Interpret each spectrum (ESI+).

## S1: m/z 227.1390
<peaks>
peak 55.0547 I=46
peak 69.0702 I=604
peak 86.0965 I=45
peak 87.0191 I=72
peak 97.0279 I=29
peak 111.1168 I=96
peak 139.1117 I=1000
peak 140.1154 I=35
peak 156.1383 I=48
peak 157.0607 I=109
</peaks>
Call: [M+H]+ of C11H18N2O3; best candidate, uncertain: pentobarbital, CCCC(C)C1(CC)C(=O)NC(=O)NC1=O. It comes off at 4.2 min.
Possible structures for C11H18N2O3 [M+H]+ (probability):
  pentobarbital, CCCC(C)C1(CC)C(=O)NC(=O)NC1=O, p=66%
  Amobarbital, CCC1(CCC(C)C)C(=O)N=C(O)NC1=O, p=20%
  something else, p=14%
Fragment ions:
  55.0547 C4H7+
  69.0702 C5H9+
  86.0965 C5H12N+
  87.0191 C2H3N2O2+
  111.1168 C8H15+
  139.1117 C9H15O+
  156.1383 C9H18NO+
  157.0607 C6H9N2O3+

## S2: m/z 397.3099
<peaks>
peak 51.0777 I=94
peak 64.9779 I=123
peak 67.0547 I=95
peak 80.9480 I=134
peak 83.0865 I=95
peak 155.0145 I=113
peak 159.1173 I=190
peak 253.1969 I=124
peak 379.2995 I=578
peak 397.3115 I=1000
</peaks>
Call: Best ion formula, uncertain: C27H41O2+. It comes off at 4.0 min.
Possible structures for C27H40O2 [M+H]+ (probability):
  CC1=C(C=CC2=CCCC3(C)C2CCC3C(C)C=CC(O)C2CC2)CC(O)CC1, p=9%
  C=C(C)CCC1=C(C)C2C(CC3C4CC=C5CC(O)CCC5(C)C4CCC32C)O1, p=4%
  something else, p=87%
Fragment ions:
  67.0547 C5H7+
  83.0865 C6H11+
  159.1173 C12H15+
  379.2995 C27H39O+
  397.3115 C27H41O2+ precursor

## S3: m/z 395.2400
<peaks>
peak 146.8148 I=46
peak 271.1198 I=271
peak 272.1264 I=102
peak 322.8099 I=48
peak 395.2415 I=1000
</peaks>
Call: Best ion formula, uncertain: C20H36NaO6+. It comes off at 4.4 min.

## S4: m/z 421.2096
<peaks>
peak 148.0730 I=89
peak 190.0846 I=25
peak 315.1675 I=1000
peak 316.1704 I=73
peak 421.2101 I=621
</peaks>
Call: Likely formula C23H30N2O4 ([M+Na]+, ion C23H30N2NaO4+). It comes off at 4.6 min.
Fragment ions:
  148.0730 C7H11NNaO+
  315.1675 C16H24N2NaO3+
  421.2101 C23H30N2NaO4+ precursor

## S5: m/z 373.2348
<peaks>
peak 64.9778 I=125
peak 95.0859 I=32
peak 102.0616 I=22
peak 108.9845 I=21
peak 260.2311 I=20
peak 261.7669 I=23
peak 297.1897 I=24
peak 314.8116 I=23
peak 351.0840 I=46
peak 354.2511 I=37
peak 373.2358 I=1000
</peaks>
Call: Best ion formula, uncertain: C21H34NaO4+. This scan alone may not settle the call. It comes off at 4.0 min.

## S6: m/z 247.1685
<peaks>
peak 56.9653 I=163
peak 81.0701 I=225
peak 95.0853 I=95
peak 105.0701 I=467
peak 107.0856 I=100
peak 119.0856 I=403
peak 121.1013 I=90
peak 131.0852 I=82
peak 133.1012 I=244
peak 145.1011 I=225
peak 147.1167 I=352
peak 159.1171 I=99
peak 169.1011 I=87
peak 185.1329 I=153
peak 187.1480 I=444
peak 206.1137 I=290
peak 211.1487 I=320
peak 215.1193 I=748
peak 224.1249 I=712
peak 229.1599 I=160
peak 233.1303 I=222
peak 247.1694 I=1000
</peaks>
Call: Ion formula C16H23O2+; adduct and structure open. It comes off at 4.5 min.
Fragment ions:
  81.0701 C6H9+
  95.0853 C7H11+
  105.0701 C8H9+
  107.0856 C8H11+
  119.0856 C9H11+
  121.1013 C9H13+
  131.0852 C10H11+
  133.1012 C10H13+
  145.1011 C11H13+
  147.1167 C11H15+
  159.1171 C12H15+
  169.1011 C13H13+
  185.1329 C14H17+
  187.1480 C14H19+
  211.1487 C16H19+
  247.1694 C16H23O2+ precursor

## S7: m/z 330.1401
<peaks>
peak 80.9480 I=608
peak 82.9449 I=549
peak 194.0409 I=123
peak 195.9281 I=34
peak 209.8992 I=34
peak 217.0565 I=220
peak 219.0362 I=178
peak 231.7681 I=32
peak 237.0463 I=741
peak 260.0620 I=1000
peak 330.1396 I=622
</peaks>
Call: Ion formula C12H20N5O6+; adduct and structure open. Another ion of the same compound would help confirm this. It comes off at 4.0 min.

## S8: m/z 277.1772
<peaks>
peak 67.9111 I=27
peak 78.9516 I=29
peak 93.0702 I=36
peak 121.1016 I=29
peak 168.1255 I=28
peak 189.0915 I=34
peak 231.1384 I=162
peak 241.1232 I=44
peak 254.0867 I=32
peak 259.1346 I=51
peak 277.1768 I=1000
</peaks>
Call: Low-mass fragments fit 121.1016 C9H13+, 93.0702 C7H9+. Formula: undetermined. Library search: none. It comes off at 4.2 min.

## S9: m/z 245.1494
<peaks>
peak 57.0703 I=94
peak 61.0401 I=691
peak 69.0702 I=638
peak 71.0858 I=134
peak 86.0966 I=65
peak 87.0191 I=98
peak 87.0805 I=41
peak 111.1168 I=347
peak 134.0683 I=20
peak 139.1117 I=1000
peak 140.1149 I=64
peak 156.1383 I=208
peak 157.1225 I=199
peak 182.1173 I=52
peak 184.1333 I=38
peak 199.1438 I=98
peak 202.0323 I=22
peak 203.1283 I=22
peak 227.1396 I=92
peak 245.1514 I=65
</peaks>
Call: [M+H]+ of C11H20N2O4; best candidate, uncertain: 2-(carbamoylcarbamoyl)-2-ethyl-3-methylhexanoic acid, CCCC(C)C(CC)(C(=O)O)C(=O)NC(N)=O. It comes off at 4.2 min.
Possible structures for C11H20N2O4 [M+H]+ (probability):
  2-(carbamoylcarbamoyl)-2-ethyl-3-methylhexanoic acid, CCCC(C)C(CC)(C(=O)O)C(=O)NC(N)=O, p=67%
  something else, p=33%
Fragment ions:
  57.0703 C4H9+
  69.0702 C5H9+
  71.0858 C5H11+
  86.0966 C5H12N+
  87.0191 C2H3N2O2+
  87.0805 C5H11O+
  111.1168 C8H15+
  139.1117 C9H15O+
  156.1383 C9H18NO+
  157.1225 C9H17O2+
  182.1173 C10H16NO2+
  199.1438 C10H19N2O2+
  227.1396 C11H19N2O3+
  245.1514 C11H21N2O4+ precursor

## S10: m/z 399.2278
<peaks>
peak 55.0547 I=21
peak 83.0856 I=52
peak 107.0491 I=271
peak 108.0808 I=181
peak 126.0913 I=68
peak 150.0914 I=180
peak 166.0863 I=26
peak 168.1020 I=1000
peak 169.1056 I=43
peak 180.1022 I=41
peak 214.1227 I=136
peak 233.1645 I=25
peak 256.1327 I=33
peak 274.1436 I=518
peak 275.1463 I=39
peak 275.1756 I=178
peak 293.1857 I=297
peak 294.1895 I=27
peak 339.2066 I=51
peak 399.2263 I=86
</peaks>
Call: Likely formula C23H30N2O4 ([M+H]+, ion C23H31N2O4+). It comes off at 4.6 min.
Fragment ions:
  83.0856 C6H11+
  107.0491 C7H7O+
  108.0808 C7H10N+
  126.0913 C7H12NO+
  150.0914 C9H12NO+
  168.1020 C9H14NO2+
  180.1022 C10H14NO2+
  214.1227 C14H16NO+
  274.1436 C16H20NO3+
  275.1756 C16H23N2O2+
  293.1857 C16H25N2O3+
  339.2066 C21H27N2O2+
  399.2263 C23H31N2O4+ precursor

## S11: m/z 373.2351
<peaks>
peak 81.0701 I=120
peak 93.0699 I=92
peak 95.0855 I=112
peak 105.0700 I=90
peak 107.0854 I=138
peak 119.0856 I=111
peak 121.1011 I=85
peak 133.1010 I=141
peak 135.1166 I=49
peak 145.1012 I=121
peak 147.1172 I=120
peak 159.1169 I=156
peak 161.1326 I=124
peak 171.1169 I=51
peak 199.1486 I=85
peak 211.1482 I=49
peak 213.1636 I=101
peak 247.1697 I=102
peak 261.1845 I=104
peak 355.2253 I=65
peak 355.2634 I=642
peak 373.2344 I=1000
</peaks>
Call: Best ion formula, uncertain: C21H34NaO4+. It comes off at 4.4 min.
Possible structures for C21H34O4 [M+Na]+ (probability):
  Tetrahydrocorticosterone, CC12CC(O)C3C(CCC4CC(O)CCC43C)C1CCC2C(=O)CO, p=38%
  something else, p=62%
Fragment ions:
  81.0701 C6H9+
  93.0699 C7H9+
  95.0855 C7H11+
  105.0700 C8H9+
  107.0854 C8H11+
  119.0856 C9H11+
  121.1011 C9H13+
  133.1010 C10H13+
  135.1166 C10H15+
  145.1012 C11H13+
  147.1172 C11H15+
  159.1169 C12H15+
  161.1326 C12H17+
  171.1169 C13H15+
  199.1486 C15H19+
  213.1636 C16H21+
  247.1697 C16H23O2+
  261.1845 C17H25O2+
  355.2253 C21H32NaO3+
  373.2344 C21H34NaO4+ precursor

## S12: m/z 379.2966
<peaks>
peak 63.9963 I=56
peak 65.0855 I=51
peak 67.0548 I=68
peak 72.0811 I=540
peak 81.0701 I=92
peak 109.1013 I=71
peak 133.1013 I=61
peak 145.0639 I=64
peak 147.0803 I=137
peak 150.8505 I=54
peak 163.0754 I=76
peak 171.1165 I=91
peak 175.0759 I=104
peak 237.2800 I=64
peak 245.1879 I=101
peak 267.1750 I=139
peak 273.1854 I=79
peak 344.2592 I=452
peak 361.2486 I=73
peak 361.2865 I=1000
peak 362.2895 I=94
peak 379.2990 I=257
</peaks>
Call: Likely formula C22H38N2O3 ([M+H]+, ion C22H39N2O3+). It comes off at 4.6 min.

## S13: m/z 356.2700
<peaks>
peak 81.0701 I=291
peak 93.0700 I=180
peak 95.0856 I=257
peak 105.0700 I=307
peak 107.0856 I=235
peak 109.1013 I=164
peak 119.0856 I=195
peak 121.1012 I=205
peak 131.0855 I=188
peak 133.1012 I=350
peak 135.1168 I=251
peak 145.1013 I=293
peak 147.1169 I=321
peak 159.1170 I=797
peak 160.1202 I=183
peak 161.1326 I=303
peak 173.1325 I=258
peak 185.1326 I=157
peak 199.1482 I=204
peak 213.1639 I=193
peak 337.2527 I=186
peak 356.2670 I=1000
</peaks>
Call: Low-mass fragments fit 173.1325 C13H17+, 161.1326 C12H17+, 159.1170 C12H15+, 147.1169 C11H15+, 145.1013 C11H13+, 135.1168 C10H15+, 133.1012 C10H13+, 131.0855 C10H11+, 121.1012 C9H13+, 119.0856 C9H11+, 109.1013 C8H13+, 107.0856 C8H11+, 105.0700 C8H9+, 95.0856 C7H11+, 93.0700 C7H9+, 81.0701 C6H9+. Candidate ion formulas, none certain: C22H34N3O+, score 0.30. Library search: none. It comes off at 4.7 min.

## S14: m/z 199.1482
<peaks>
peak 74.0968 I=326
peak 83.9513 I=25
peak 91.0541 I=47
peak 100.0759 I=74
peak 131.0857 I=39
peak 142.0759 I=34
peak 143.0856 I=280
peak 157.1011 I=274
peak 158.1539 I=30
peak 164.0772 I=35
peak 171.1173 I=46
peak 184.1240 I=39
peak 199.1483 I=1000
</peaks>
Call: Ion formula C15H19+; adduct and structure open. It comes off at 4.5 min.
Fragment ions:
  91.0541 C7H7+
  131.0857 C10H11+
  143.0856 C11H11+
  157.1011 C12H13+
  171.1173 C13H15+
  184.1240 C14H16+•
  199.1483 C15H19+ precursor

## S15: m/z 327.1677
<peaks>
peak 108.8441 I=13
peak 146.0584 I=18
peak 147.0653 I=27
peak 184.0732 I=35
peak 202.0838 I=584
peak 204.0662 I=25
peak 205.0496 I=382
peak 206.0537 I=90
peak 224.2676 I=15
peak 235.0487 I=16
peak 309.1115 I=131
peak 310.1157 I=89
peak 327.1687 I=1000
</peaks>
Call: Ion formula C17H24N2NaO3+; adduct and structure open. This scan alone may not settle the call. It comes off at 3.9 min.

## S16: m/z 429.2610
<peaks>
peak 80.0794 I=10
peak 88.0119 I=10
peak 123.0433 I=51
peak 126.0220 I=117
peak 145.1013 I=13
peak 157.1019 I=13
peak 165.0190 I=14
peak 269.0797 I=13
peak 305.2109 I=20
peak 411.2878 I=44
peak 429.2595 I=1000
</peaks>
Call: Best ion formula, uncertain: C24H38NaO5+. It comes off at 4.6 min.

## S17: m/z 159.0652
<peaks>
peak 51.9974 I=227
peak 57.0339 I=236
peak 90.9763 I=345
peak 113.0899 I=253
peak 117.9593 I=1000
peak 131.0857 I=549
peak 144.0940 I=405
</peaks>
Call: Likely inorganic or metal-containing ion. This scan alone may not settle the call. It comes off at 4.4 min.

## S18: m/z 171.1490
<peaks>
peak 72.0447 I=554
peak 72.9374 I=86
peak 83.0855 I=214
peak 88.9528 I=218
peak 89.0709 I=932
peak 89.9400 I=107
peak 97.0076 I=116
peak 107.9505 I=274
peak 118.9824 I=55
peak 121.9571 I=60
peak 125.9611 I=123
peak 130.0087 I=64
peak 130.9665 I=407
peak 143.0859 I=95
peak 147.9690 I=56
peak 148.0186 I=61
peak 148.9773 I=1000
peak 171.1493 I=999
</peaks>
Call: Best ion formula, uncertain: C9H19N2O+. It comes off at 4.5 min.

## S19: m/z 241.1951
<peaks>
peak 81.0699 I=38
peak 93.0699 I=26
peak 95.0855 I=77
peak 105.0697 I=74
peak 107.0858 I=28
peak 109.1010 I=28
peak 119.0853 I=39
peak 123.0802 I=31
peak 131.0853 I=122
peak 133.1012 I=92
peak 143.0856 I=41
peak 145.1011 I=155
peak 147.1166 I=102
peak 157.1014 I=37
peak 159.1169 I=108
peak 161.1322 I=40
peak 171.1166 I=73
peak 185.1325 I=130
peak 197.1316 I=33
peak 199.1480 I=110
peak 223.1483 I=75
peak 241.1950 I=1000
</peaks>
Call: Likely formula C18H28O2 ([M+H-2H2O]+, ion C18H25+). It comes off at 4.7 min.
Possible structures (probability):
  19 norandrosterone, CC12CCC3C4CCC(O)CC4CCC3C1CCC2=O as [M+H-2H2O]+, p=26%
  CC1=C2CCC3C4=C(CCC3C2CC1)CC(O)CC4 as [M+H-H2O]+, p=8%
  CC12CCC3C4=C(CCCC4)CCC3C1CCC2=O as [M+H-H2O]+, p=3%
  something else, p=63%
Fragment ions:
  81.0699 C6H9+
  93.0699 C7H9+
  95.0855 C7H11+
  105.0697 C8H9+
  107.0858 C8H11+
  109.1010 C8H13+
  119.0853 C9H11+
  131.0853 C10H11+
  133.1012 C10H13+
  143.0856 C11H11+
  145.1011 C11H13+
  147.1166 C11H15+
  157.1014 C12H13+
  159.1169 C12H15+
  161.1322 C12H17+
  171.1166 C13H15+
  185.1325 C14H17+
  197.1316 C15H17+
  199.1480 C15H19+
  241.1950 C18H25+ precursor

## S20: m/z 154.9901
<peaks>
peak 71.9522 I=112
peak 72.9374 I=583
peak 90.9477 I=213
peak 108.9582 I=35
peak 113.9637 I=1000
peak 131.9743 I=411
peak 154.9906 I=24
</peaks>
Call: Likely inorganic or metal-containing ion. It comes off at 4.7 min.

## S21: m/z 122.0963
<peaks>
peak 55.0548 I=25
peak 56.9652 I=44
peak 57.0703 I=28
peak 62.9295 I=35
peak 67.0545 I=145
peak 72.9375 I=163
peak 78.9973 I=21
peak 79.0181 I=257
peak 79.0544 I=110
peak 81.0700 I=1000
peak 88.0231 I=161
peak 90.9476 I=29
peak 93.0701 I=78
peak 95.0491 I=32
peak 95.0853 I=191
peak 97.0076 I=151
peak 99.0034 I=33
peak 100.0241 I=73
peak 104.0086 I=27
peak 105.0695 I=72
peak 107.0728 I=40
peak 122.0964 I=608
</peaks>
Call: Ion formula C8H12N+; adduct and structure open. This scan alone may not settle the call. It comes off at 4.1 min.
Fragment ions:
  67.0545 C5H7+
  79.0544 C6H7+
  81.0700 C6H9+
  93.0701 C7H9+
  95.0853 C7H11+
  105.0695 C8H9+
  122.0964 C8H12N+ precursor

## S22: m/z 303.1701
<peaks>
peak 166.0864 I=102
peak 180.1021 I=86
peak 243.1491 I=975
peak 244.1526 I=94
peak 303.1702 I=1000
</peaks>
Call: Tentatively CCC1=C(C)C(=O)NC1=Cc1[nH]c(C)c(CCC(=O)O)c1C or a related isomer (C17H22N2O3, [M+H]+). Likely class: Tetrapyrroles and derivatives. It comes off at 4.6 min.
Possible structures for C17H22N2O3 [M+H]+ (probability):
  CCC1=C(C)C(=O)NC1=Cc1[nH]c(C)c(CCC(=O)O)c1C, p=29%
  CCC1=C(CC)C(=Cc2[nH]cc(CCC(=O)O)c2C)NC1=O, p=5%
  CCC1=C(C)C(=O)NC1=Cc1cc(C)c(CCCC(=O)O)[nH]1, p=4%
  something else, p=62%
Fragment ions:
  166.0864 C9H12NO2+
  180.1021 C10H14NO2+
  243.1491 C15H19N2O+
  303.1702 C17H23N2O3+ precursor

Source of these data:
Sample origin: Rattus
Instrument: Q Exactive
Preparation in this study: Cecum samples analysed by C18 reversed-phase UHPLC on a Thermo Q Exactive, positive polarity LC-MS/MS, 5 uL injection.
Sample: method: C18 reversed-phase UHPLC, Q Exactive, positive mode; material: cecum
Title: SEED - Rat Cecum
MassIVE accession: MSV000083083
